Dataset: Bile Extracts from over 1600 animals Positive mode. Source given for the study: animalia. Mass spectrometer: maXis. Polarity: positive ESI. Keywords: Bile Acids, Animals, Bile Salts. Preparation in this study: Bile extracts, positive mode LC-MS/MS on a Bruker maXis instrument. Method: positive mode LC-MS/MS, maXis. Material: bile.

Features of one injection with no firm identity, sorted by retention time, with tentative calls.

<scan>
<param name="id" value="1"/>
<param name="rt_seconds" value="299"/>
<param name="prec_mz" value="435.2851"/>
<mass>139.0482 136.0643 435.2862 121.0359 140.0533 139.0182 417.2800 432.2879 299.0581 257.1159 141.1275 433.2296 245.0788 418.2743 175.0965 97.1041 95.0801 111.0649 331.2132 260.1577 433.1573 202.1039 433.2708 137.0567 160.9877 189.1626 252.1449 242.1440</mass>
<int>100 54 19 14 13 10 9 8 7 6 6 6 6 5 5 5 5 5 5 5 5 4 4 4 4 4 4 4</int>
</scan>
Tentative composition C27H40NaO3+. Another ion of the same compound would help confirm this. Much of the strong signal is not assigned to this ion.

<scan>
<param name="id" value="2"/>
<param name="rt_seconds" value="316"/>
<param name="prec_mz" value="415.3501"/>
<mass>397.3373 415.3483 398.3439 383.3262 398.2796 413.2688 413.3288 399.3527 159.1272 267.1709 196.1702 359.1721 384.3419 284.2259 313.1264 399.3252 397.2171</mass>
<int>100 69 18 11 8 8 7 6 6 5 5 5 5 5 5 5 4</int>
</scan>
Losses from the precursor: H2O to 397.3373. Candidate ion formulas, none certain: C23H47N2O4+, score 0.79. Top candidate: [M+H]+ of C23H46N2O4. Assuming C23H47N2O4+: assigned ions: 397.3373 C23H45N2O3+, 383.3262 C22H43N2O3+, 196.1702 C12H22NO+.

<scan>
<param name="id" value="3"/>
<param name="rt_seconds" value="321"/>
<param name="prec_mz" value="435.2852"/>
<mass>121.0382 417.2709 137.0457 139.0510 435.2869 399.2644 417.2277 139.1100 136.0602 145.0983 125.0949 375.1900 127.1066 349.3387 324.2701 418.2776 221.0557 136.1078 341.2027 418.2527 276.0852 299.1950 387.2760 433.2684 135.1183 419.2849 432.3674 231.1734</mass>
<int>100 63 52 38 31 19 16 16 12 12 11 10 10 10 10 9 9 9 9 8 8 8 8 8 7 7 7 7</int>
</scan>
Tentative composition C24H39N2O5+. (p = 0.72).
Fragment ions: 435.2869 C24H39N2O5+ precursor; 417.2709 C24H37N2O4+; 399.2644 C24H35N2O3+; 341.2027 C17H29N2O5+; 299.1950 C15H27N2O4+; 231.1734 C16H23O+; 221.0557 C10H9N2O4+; 139.1100 C9H15O+; 136.0602 C4H10NO4+; 125.0949 C8H13O+; 121.0382 C6H5N2O+

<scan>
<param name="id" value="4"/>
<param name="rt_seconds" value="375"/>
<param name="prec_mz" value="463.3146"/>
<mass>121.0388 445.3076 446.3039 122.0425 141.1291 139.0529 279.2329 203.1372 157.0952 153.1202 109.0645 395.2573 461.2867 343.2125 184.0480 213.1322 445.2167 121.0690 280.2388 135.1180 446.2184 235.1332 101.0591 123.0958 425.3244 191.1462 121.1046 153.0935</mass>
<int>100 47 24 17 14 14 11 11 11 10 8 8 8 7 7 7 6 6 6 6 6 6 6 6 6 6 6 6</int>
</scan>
Tentative composition C26H43N2O5+. (p = 0.54).
Fragment ions: 445.3076 C26H41N2O4+; 279.2329 C18H31O2+; 235.1332 C14H19O3+; 203.1372 C9H19N2O3+; 157.0952 C7H13N2O2+; 139.0529 C11H7+; 121.0388 C6H5N2O+; 109.0645 C7H9O+; 101.0591 C5H9O2+

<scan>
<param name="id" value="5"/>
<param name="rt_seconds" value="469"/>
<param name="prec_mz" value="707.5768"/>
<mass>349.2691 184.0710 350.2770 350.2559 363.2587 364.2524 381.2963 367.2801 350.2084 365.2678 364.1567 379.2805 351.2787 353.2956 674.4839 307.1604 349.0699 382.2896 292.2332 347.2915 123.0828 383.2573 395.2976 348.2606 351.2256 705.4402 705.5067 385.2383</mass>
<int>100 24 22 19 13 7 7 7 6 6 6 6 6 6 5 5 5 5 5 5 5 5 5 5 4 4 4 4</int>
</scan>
Candidate ion formulas, none certain: C38H79N2O9+, score 0.12.

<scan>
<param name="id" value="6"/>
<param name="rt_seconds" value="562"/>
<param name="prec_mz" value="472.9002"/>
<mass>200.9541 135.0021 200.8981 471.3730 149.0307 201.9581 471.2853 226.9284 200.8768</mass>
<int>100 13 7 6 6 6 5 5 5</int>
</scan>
Likely inorganic or metal-containing ion. A better scan would help confirm this. (p = 0.74)

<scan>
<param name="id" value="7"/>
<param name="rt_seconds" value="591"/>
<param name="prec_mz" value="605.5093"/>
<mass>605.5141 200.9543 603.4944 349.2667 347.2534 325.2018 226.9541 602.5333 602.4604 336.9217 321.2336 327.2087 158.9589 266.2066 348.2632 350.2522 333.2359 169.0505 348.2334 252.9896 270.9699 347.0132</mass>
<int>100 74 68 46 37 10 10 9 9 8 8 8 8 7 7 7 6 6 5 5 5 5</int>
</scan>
Tentative composition C38H69O5+. Another ion of the same compound would help confirm this.
